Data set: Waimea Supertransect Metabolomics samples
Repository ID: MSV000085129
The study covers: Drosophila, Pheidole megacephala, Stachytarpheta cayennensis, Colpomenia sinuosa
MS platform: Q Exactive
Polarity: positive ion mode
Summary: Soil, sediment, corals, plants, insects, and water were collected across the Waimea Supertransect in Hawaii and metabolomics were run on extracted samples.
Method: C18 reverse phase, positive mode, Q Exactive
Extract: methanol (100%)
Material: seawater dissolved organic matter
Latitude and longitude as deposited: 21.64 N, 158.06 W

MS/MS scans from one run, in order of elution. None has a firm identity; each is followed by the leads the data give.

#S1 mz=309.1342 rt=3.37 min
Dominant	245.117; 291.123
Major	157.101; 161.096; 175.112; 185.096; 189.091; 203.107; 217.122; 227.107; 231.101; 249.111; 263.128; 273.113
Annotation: Losses from the precursor: H2O to 291.123, 2 H2O to 273.113. Formula candidates: C16H21O6+ 0.72; C17H17N4O2+ 0.27. If right, neutral C16H20O6, [M+H]+. Assuming C16H21O6+: assigned ions: 291.123 C16H19O5+, 273.113 C16H17O4+, 263.128 C15H19O4+, 245.117 C15H17O3+, 231.101 C14H15O3+, 227.107 C15H15O2+, 217.122 C14H17O2+, 203.107 C13H15O2+, 189.091 C12H13O2+, 185.096 C13H13O+, 175.112 C12H15O+, 161.096 C11H13O+, 157.101 C12H13+. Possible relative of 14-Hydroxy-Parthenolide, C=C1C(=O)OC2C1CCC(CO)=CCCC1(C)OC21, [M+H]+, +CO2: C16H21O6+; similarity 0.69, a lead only.

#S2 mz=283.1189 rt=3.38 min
Dominant	177.091 [C11H13O2+ (C3H6O4 lost)]; 219.102 [C13H15O3+ (CH2O2 + H2O lost)]; 247.134; 265.145
Major	145.101 [C11H13+ (C3H6O6 lost)]; 149.096 [C10H13O+ (C4H6O5 lost)]; 191.107 [C12H15O2+ (C2H4O4 lost)]; 205.086 [C12H13O3+ (C2H6O3 lost)]; 205.122 [C13H17O2+ (CH2O4 lost)]; 219.138; 237.112 [C13H17O4+ (CH2O2 lost)]; 247.098 [C14H15O4+ (2 H2O lost)]; 265.108 [C14H17O5+ (H2O lost)]; 283.118 [C14H19O6+ (precursor)]
Annotation: Tentatively CC1CCC2C(=O)C(=O)OC3OC4(C)CCC1C32OO4 or a related isomer (C14H18O6, [M+H]+).
Structure candidates for C14H18O6 [M+H]+, most likely first: 0.21 CC1CCC2C(=O)C(=O)OC3OC4(C)CCC1C32OO4; 0.79 other

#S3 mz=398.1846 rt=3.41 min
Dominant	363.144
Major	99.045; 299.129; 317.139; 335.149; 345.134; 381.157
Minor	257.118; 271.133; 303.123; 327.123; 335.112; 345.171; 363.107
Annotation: Small ions: 99.045 C5H7O2+.

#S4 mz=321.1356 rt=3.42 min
Dominant	321.134 [C17H21O6+ (precursor)]
Major	215.107 [C14H15O2+ (C3H6O4 lost)]; 257.117 [C16H17O3+ (CH2O2 + H2O lost)]; 275.129 [C16H19O4+ (CH2O2 lost)]; 303.125 [C17H19O5+ (H2O lost)]
Minor	187.112 [C13H15O+ (C4H6O5 lost)]; 201.092 [C13H13O2+ (C4H8O4 lost)]; 229.122 [C15H17O2+ (C2H4O4 lost)]; 243.101; 261.111; 285.115; 285.150; 303.089; 303.160
Annotation: C17H21O6+; most likely C17H20O6 as [M+H]+. No structure assigned.

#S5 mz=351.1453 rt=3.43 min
Dominant	351.143 [C18H23O7+ (precursor)]
Major	227.107 [C15H15O2+ (C3H8O5 lost)]; 241.123 [C16H17O2+ (C2H6O5 lost)]; 245.117 [C15H17O3+ (C3H6O4 lost)]; 273.113 [C16H17O4+ (C2H6O3 lost)]; 287.129 [C17H19O4+ (CH2O2 + H2O lost)]; 305.139 [C17H21O5+ (CH2O2 lost)]; 315.124 [C18H19O5+ (2 H2O lost)]; 333.134 [C18H21O6+ (H2O lost)]; 333.171
Minor	199.112 [C14H15O+ (C4H8O6 lost)]; 217.122 [C14H17O2+ (C4H6O5 lost)]; 231.101 [C14H15O3+ (C4H8O4 lost)]; 269.118 [C17H17O3+ (CH6O4 lost)]
Annotation: Ion formula probably C18H23O7+.

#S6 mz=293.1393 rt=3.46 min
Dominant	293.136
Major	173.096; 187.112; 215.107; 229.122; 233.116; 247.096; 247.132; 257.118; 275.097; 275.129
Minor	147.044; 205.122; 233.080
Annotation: Losses from the precursor: H2O to 275.129, 2 H2O to 257.118. Formula candidates: C16H21O5+ 0.90. If right, neutral C16H20O5, [M+H]+. Assuming C16H21O5+: fragment formulas: 275.129 C16H19O4+, 257.118 C16H17O3+, 247.132 C15H19O3+, 229.122 C15H17O2+, 215.107 C14H15O2+, 205.122 C13H17O2+, 187.112 C13H15O+, 173.096 C12H13O+, 147.044 C9H7O2+. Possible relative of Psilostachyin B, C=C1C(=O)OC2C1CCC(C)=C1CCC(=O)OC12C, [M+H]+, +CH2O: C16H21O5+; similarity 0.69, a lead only.

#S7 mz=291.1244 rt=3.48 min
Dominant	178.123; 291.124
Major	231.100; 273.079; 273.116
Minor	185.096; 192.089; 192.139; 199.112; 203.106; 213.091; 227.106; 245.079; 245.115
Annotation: Ion formula C16H19O5+; adduct and structure open. Possibly formed in the source.

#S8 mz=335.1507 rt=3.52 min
Dominant	335.150 [C18H23O6+ (precursor)]
Major	229.122; 271.134 [C17H19O3+ (CH2O2 + H2O lost)]; 289.145 [C17H21O4+ (CH2O2 lost)]; 299.129 [C18H19O4+ (2 H2O lost)]; 317.141 [C18H21O5+ (H2O lost)]
Minor	211.112 [C15H15O+ (C3H8O5 lost)]; 215.107 [C14H15O2+ (C4H8O4 lost)]; 243.101 [C15H15O3+ (C3H8O3 lost)]; 243.138 [C16H19O2+ (C2H4O4 lost)]; 257.117 [C16H17O3+ (C2H6O3 lost)]; 271.098 [C16H15O4+ (C2H8O2 lost)]; 275.130 [C16H19O4+ (C2H4O2 lost)]; 317.106
Annotation: C18H23O6+; most likely C18H22O6 as [M+H]+. No structure assigned.

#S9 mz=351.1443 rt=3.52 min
Dominant	351.143 [C18H23O7+ (precursor)]
Major	241.123 [C16H17O2+ (C2H6O5 lost)]; 245.117 [C15H17O3+ (C3H6O4 lost)]; 259.134 [C16H19O3+ (C2H4O4 lost)]; 287.129 [C17H19O4+ (CH2O2 + H2O lost)]; 305.139 [C17H21O5+ (CH2O2 lost)]; 315.124 [C18H19O5+ (2 H2O lost)]; 333.134 [C18H21O6+ (H2O lost)]
Minor	227.107 [C15H15O2+ (C3H8O5 lost)]; 269.118 [C17H17O3+ (CH6O4 lost)]; 273.113 [C16H17O4+ (C2H6O3 lost)]; 291.124 [C16H19O5+ (C2H4O2 lost)]; 315.160; 333.171
Annotation: C18H23O7+; most likely C18H22O7 as [M+H]+. No structure assigned.

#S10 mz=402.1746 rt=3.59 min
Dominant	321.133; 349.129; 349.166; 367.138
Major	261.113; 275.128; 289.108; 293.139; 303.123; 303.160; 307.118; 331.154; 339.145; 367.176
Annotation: Reads as calcium adduct ion (CaC16H32N3O4S+).

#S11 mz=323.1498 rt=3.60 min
Dominant	323.149 [C17H23O6+ (precursor)]
Major	217.122 [C14H17O2+ (C3H6O4 lost)]; 245.117 [C15H17O3+ (C2H6O3 lost)]; 259.133 [C16H19O3+ (CH2O2 + H2O lost)]; 305.139 [C17H21O5+ (H2O lost)]
Minor	161.096 [C11H13O+ (C6H10O5 lost)]; 189.091 [C12H13O2+ (C5H10O4 lost)]; 199.112 [C14H15O+ (C3H8O5 lost)]; 203.107 [C13H15O2+ (C4H8O4 lost)]; 231.102 [C14H15O3+ (C3H8O3 lost)]; 231.138 [C15H19O2+ (C2H4O4 lost)]; 263.127; 277.144 [C16H21O4+ (CH2O2 lost)]; 287.129 [C17H19O4+ (2 H2O lost)]
Annotation: C17H23O6+; most likely C17H22O6 as [M+H]+. No structure assigned.

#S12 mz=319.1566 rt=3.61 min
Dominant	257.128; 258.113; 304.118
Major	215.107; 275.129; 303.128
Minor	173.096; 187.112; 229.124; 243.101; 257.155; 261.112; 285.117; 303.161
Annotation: Not annotated.

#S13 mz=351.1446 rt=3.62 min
Dominant	351.143 [C18H23O7+ (precursor)]
Major	199.112 [C14H15O+ (C4H8O6 lost)]; 227.107 [C15H15O2+ (C3H8O5 lost)]; 231.102 [C14H15O3+ (C4H8O4 lost)]; 245.118 [C15H17O3+ (C3H6O4 lost)]; 259.133 [C16H19O3+ (C2H4O4 lost)]; 273.113 [C16H17O4+ (C2H6O3 lost)]; 287.129 [C17H19O4+ (CH2O2 + H2O lost)]; 287.165; 305.140 [C17H21O5+ (CH2O2 lost)]; 315.124 [C18H19O5+ (2 H2O lost)]; 315.160; 333.134 [C18H21O6+ (H2O lost)]; 333.171
Annotation: C18H23O7+; most likely C18H22O7 as [M+H]+. No structure assigned.

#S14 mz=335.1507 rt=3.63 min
Dominant	335.149 [C18H23O6+ (precursor)]
Major	229.122 [C15H17O2+ (C3H6O4 lost)]; 271.134 [C17H19O3+ (CH2O2 + H2O lost)]; 289.144 [C17H21O4+ (CH2O2 lost)]; 317.140 [C18H21O5+ (H2O lost)]
Minor	201.127 [C14H17O+ (C4H6O5 lost)]; 211.112 [C15H15O+ (C3H8O5 lost)]; 215.106 [C14H15O2+ (C4H8O4 lost)]; 243.138 [C16H19O2+ (C2H4O4 lost)]; 257.116; 275.129 [C16H19O4+ (C2H4O2 lost)]; 299.129 [C18H19O4+ (2 H2O lost)]; 317.104; 317.176
Annotation: C18H23O6+; most likely C18H22O6 as [M+H]+. No structure assigned.

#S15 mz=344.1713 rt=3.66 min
Dominant	309.133 [C16H21O6+ (H2O + NH3 lost)]
Major	221.117 [C13H17O3+ (C3H9NO4 lost)]; 245.117 [C15H17O3+ (CH9NO4 lost)]; 249.112 [C14H17O4+ (C2H9NO3 lost)]; 263.128 [C15H19O4+ (CH7NO3 lost)]; 281.139 [C15H21O5+ (CH5NO2 lost)]; 291.123 [C16H19O5+ (2 H2O + NH3 lost)]; 291.159; 309.170; 327.144 [C16H23O7+ (NH3 lost)]
Minor	83.050 [C5H7O+]; 203.107 [C13H15O2+ (C3H11NO5 lost)]; 231.102 [C14H15O3+ (C2H11NO4 lost)]; 267.123 [C14H19O5+ (C2H7NO2 lost)]
Annotation: C16H26NO7+; most likely C16H22O7 as [M+NH4]+. No structure assigned.
